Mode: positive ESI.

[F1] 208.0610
120.0442	6	C7H6NO+ (C3H4O3 lost)
121.0583	7
134.0582	8
141.0644	6
143.9955	7
148.0414	5	C8H6NO2+ (C2H4O2 lost)
162.0558	100	C9H8NO2+ (CH2O2 lost)
163.0470	5
165.1154	7
181.0523	5
181.9457	6
186.9645	7
190.0502	35	C10H8NO3+ (H2O lost)
193.1296	9
194.1230	7
195.0538	6
200.0107	10
208.0585	32
What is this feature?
Likely formula C10H9NO4 ([M+H]+, ion C10H10NO4+). (p = 0.79). Elutes at 1.6 min.

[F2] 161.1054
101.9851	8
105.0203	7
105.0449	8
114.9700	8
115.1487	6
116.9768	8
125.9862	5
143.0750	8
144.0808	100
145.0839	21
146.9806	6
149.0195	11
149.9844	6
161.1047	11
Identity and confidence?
No confident formula. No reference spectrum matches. Elutes at 1.2 min.

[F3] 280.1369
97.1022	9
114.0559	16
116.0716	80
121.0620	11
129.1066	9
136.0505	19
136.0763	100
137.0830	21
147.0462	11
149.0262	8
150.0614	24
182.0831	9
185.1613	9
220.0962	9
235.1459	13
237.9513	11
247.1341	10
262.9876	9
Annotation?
Low-mass fragments fit 116.0716 C5H10NO2+, 114.0559 C5H8NO2+, 97.1022 C7H13+. Formula candidates: C15H22NO2S+ 0.39. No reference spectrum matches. Elutes at 0.7 min.

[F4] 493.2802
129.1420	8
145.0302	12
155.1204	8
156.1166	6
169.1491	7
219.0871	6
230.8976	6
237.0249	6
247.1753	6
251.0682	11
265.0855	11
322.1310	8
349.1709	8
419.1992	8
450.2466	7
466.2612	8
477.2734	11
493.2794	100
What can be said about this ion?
Composition C28H37N4O4+; not identified further. A better scan would help confirm this. Elutes at 2.5 min.

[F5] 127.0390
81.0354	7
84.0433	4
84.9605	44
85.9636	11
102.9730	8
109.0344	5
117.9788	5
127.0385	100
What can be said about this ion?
Likely inorganic or metal-containing ion. (p = 0.80). Elutes at 0.6 min.

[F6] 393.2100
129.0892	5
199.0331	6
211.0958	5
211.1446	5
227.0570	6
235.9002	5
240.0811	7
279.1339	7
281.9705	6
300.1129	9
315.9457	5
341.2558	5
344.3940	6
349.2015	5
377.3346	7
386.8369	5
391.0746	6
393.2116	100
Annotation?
Composition C16H34NaO9+; not identified further. Another ion of the same compound would help confirm this. Elutes at 2.3 min.

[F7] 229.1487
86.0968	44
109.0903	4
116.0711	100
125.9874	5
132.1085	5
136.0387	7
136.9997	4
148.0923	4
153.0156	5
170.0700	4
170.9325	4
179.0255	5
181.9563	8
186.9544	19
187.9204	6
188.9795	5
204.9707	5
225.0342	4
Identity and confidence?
Low-mass fragments fit 86.0968 C5H12N+. Often a marker: 86.0968 (leucine or isoleucine immonium); isomers are possible. No confident formula. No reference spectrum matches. Elutes at 1.2 min.

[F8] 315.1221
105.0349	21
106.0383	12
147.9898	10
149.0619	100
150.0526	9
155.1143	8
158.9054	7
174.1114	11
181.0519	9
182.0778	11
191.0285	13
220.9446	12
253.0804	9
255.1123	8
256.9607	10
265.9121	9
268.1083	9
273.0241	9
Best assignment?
Best ion formula, uncertain: C18H19O5+. Much of the strong signal is not assigned to this ion. Elutes at 0.6 min.

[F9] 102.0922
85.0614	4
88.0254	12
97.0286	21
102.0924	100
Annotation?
Best ion formula, uncertain: C5H12NO+. A better scan would help confirm this. Elutes at 0.7 min.

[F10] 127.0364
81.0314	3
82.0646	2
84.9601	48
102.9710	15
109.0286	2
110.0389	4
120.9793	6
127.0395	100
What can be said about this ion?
Likely inorganic or metal-containing ion. (p = 0.80). Elutes at 1.2 min.

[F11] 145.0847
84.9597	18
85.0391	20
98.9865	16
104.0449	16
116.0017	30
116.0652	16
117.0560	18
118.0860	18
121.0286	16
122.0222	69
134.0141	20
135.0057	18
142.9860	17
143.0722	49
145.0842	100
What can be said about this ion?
Low-mass fragments fit 85.0391 C3H5N2O+. No confident formula. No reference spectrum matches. Elutes at 1.4 min.

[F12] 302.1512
81.0668	9
102.9531	9
130.0683	32
132.0813	29	C9H10N+
140.0753	10
144.0779	12	C5H10N3O2+
159.0922	60	C10H11N2+
160.0949	17
170.0624	26	C11H8NO+
171.0873	11
200.1472	11
204.0209	9
206.0775	11
235.0149	13
285.1240	100	C16H17N2O3+ (NH3 lost)
286.1258	21
300.1030	11
302.1519	30	precursor
Identity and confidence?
Tentatively trp-pro, NC(Cc1c[nH]c2ccccc12)C(=O)N1CCCC1C(=O)O or a related isomer (C16H19N3O3, [M+H]+). Class: Carboxylic acids and derivatives. (p = 0.58). Elutes at 2.4 min.
Structure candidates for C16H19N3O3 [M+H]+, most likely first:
  trp-pro, NC(Cc1c[nH]c2ccccc12)C(=O)N1CCCC1C(=O)O 44%
  NC(Cc1cc2ccccc2[nH]1)C(=O)N1CCCC1C(=O)O 4%
  COC(=O)C1(NC(=O)C(N)Cc2c[nH]c3ccccc23)CC1 3%
  other 49%

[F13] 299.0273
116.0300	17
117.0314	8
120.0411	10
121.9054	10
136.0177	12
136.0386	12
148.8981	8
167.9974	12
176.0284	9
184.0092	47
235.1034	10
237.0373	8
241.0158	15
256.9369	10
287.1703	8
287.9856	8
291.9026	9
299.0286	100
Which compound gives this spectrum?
Composition C10H11N4O3S2+; not identified further. A better scan would help confirm this. Elutes at 2.5 min.

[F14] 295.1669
91.0544	10	C7H7+
130.0885	7
136.0419	7
136.0752	100	C8H10NO+
137.0776	7
137.9207	7
151.1156	8
157.1263	7
177.0102	8
184.0435	7
185.0470	9
185.8824	7
193.0890	8
248.0833	7
255.2355	8
279.0465	7
281.9380	9
295.1693	19	precursor
Annotation?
Likely formula C15H22N2O4 ([M+H]+, ion C15H23N2O4+). Class: Carboxylic acids and derivatives. (p = 0.83). Elutes at 1.9 min.

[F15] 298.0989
103.0200	6
121.1017	7
123.1179	7
136.0630	100	C5H6N5+
149.0171	6	C7H5N2S+
149.1300	6
163.0506	11	C8H7N2O2+
180.0859	6
187.0159	10
195.9907	7
219.2161	8
223.9908	6
230.0024	7
233.2319	7
267.8881	7
289.9154	8
296.1197	5
298.0984	43	precursor
Identity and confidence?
Likely formula C11H15N5O3S ([M+H]+, ion C11H16N5O3S+). (p = 0.70). Elutes at 1.1 min.

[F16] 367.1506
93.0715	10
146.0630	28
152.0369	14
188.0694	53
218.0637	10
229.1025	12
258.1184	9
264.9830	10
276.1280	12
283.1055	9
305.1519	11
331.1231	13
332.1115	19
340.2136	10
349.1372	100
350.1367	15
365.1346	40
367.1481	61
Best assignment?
Low-mass fragments fit 93.0715 C7H9+. Formula candidates: C15H24N2NaO7+ 0.12. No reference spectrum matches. Elutes at 0.9 min.

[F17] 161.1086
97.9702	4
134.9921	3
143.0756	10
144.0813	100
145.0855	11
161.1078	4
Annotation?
Low-mass fragments fit 144.0813 C10H10N+. Formula candidates: C10H13N2+ 0.94. If right, neutral C10H12N2, [M+H]+. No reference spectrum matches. Elutes at 1.3 min.

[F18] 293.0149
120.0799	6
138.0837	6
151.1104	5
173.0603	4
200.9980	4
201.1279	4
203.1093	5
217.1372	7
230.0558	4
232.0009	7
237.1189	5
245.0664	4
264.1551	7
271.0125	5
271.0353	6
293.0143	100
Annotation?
Best ion formula, uncertain: C9H10N4NaO2S2+. A better scan would help confirm this. Elutes at 2.3 min.

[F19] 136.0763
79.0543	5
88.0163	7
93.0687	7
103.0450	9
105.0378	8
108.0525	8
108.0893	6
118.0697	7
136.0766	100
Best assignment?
Best ion formula, uncertain: C8H10NO+. Elutes at 1.7 min.

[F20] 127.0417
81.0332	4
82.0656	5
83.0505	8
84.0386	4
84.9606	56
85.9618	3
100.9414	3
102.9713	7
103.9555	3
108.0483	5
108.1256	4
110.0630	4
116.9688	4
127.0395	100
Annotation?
Low-mass fragments fit 83.0505 C5H7O+. No confident formula. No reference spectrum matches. Elutes at 1.5 min.

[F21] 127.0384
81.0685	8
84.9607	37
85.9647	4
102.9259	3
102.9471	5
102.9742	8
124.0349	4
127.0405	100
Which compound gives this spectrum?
Likely inorganic or metal-containing ion. (p = 0.80). Elutes at 1.4 min.

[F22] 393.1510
134.0540	15
159.0153	13
166.0747	12
183.9188	12
201.0606	12
210.2178	12
216.0889	100
240.0960	20	C5H14N5O6+
243.1538	11
251.9441	12
272.1132	25
286.0226	12
300.1086	44
327.1701	12
349.0064	12
361.0157	14
361.1367	12
393.1531	39	precursor
Which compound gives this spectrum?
Best ion formula, uncertain: C16H21N6O6+. A better scan would help confirm this. (p = 0.72). Elutes at 2.3 min.
Structure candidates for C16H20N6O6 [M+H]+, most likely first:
  COC(=O)NC(C(=O)OC)C(O)Cc1c(C)nc2n(C)c3nc[nH]c3c(=O)n12 25%
  other 75%

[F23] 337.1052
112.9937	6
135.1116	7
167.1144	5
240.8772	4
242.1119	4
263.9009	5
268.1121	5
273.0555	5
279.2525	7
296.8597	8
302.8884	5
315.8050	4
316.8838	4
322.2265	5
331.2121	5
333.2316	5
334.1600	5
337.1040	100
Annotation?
Best ion formula, uncertain: C18H18NaO5+. Another ion of the same compound would help confirm this. Elutes at 0.5 min.

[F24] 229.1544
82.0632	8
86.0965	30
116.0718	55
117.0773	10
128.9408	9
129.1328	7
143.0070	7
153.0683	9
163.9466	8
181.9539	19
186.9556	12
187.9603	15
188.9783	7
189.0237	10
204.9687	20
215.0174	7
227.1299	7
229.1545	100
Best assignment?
Likely formula C11H20N2O3 ([M+H]+, ion C11H21N2O3+). Elutes at 1.0 min.

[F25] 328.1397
120.0818	29	C8H10N+
131.0502	8	C9H7O+
132.0834	10
133.0837	7
166.0874	7	C9H12NO2+
194.1021	17	C7H16NO5+
198.0924	9	C13H12NO+
244.0984	27	C14H14NO3+ (CH8O4 lost)
246.1110	7
264.1240	29	C14H18NO4+ (CH2O2 + H2O lost)
265.1349	7
270.9384	6
282.1373	8	C14H20NO5+ (CH2O2 lost)
292.1210	31	C15H18NO5+ (2 H2O lost)
293.1218	11
310.1292	100	C15H20NO6+ (H2O lost)
311.1303	23
328.1395	20	precursor
Which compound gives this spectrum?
Tentatively O=CC(NC(Cc1ccccc1)C(=O)O)C(O)C(O)C(O)CO (C15H21NO7, [M+H]+). Class: Carboxylic acids and derivatives. (p = 0.55). Elutes at 0.5 min.
Structure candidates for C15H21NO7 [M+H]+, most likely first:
  O=CC(NC(Cc1ccccc1)C(=O)O)C(O)C(O)C(O)CO 55%
  other 45%

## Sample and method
Organism or sample type: Homo sapiens
Instrument: impact
Extract: ethanol-water (9:1)
Time: day 2
Material: feces
Method: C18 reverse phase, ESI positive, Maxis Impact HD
Clinical group: healthy
Study: Malawi Legume Study
MassIVE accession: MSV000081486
